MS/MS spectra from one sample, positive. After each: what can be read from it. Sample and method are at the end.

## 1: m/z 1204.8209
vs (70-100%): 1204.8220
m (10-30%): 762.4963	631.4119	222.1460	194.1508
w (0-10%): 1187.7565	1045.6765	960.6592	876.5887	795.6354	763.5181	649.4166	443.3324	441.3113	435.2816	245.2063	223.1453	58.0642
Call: Likely Leucinostatin B, CCC(=O)CC(O)CC(C)CC(NC(=O)C1CC(C)CN1C(=O)C=CC(C)CC)C(=O)NC(C(=O)NC(C)(C)C(=O)NC(CC(C)C)C(=O)NC(CC(C)C)C(=O)NC(C)(C)C(=O)NC(C)(C)C(=O)NCCC(=O)NC(C)CNC)C(O)C(C)C or a close isomer (C61H109N11O13, [M+H]+). Confidence 0.75. Observed at 246 s.
Peak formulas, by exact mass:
- 1204.8220 precursor
- 245.2063 C10H25N6O+
- 194.1508 C7H20N3O3+
- 58.0642 C3H8N+
Structure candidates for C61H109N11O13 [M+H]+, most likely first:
- 0.43 Leucinostatin B, CCC(=O)CC(O)CC(C)CC(NC(=O)C1CC(C)CN1C(=O)C=CC(C)CC)C(=O)NC(C(=O)NC(C)(C)C(=O)NC(CC(C)C)C(=O)NC(CC(C)C)C(=O)NC(C)(C)C(=O)NC(C)(C)C(=O)NCCC(=O)NC(C)CNC)C(O)C(C)C
- 0.57 other

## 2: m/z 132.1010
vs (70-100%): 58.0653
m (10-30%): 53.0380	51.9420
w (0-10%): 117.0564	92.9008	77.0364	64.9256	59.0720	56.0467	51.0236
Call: Composition C6H14NO2+; not identified further. This scan alone may not settle the call. Confidence 0.98. Observed at 251 s.
Peak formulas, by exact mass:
- 58.0653 C3H8N+
- 53.0380 C4H5+
- 51.0236 C4H3+
Structure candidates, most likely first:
- 0.30 Alanine betaine, CC(C(=O)[O-])[N+](C)(C)C as [M+H]+
- 0.06 (2-methoxy-2-oxoethyl)-trimethylazanium, COC(=O)C[N+](C)(C)C as [M]+
- 0.04 Beta-alanine betaine, C[N+](C)(C)CCC(=O)[O-] as [M+H]+
- 0.03 (3-hydroxy-2-oxopropyl)-trimethylazanium, C[N+](C)(C)CC(=O)CO as [M]+
- 0.57 other

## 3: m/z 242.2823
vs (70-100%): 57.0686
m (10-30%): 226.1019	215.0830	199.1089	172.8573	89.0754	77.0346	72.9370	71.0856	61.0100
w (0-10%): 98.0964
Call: Composition C16H36N+; not identified further. Much of the strong signal is not assigned to this ion. Observed at 252 s.

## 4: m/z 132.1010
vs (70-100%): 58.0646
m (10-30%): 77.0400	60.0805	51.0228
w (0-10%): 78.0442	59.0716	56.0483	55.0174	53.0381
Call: C6H14NO2+; most likely C6H13NO2 as [M+H]+. No structure assigned. Confidence 0.87. Observed at 252 s.
Peak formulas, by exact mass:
- 60.0805 C3H10N+
- 58.0646 C3H8N+
- 55.0174 C3H3O+
- 53.0381 C4H5+
- 51.0228 C4H3+

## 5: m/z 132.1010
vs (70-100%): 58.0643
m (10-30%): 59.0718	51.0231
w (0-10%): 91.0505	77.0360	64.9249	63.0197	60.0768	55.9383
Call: Tentatively Beta-alanine betaine, C[N+](C)(C)CCC(=O)[O-] or a related isomer (C6H13NO2, [M+H]+). Confidence 0.51. Observed at 257 s.
Peak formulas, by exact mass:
- 58.0643 C3H8N+
- 51.0231 C4H3+
Structure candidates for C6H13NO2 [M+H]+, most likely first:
- 0.51 Beta-alanine betaine, C[N+](C)(C)CCC(=O)[O-]
- 0.49 other

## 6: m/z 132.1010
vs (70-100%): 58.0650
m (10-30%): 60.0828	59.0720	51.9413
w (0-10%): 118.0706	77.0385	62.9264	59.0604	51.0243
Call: Tentatively Beta-alanine betaine, C[N+](C)(C)CCC(=O)[O-] or a related isomer (C6H13NO2, [M+H]+). Confidence 0.52. Observed at 267 s.
Peak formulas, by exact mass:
- 58.0650 C3H8N+
- 51.0243 C4H3+
Structure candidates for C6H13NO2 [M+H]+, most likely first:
- 0.52 Beta-alanine betaine, C[N+](C)(C)CCC(=O)[O-]
- 0.48 other

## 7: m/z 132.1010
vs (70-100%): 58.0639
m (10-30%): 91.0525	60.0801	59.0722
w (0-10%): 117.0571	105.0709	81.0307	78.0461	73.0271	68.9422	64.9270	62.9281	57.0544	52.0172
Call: Tentatively Beta-alanine betaine, C[N+](C)(C)CCC(=O)[O-] or a related isomer (C6H13NO2, [M+H]+). Confidence 0.53. Observed at 269 s.
Peak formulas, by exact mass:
- 73.0271 C3H5O2+
- 60.0801 C3H10N+
- 58.0639 C3H8N+
Structure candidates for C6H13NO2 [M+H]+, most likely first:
- 0.53 Beta-alanine betaine, C[N+](C)(C)CCC(=O)[O-]
- 0.47 other

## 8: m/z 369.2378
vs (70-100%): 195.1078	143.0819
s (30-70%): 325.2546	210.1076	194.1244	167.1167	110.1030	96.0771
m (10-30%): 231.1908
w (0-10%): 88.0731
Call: [M+H]+ of C19H32N2O5; best candidate, uncertain: O=C(O)CCCCCCC1C(=O)NC(=O)N1CCC(O)C1CCCCC1. Confidence 0.60. Observed at 272 s.
Peak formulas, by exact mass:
- 167.1167 C9H15N2O+
- 143.0819 C6H11N2O2+

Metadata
Organisms in the study include: Scopulariopsis sp, Beauveria sp.
Instrument: 6545 Quadrupole Time-of-Flight
Strain: CMB-F052
Extract: ethyl acetate
Material: fungal culture extract
Dataset: FISH LIBRARY Lipodepsipeptides
Repository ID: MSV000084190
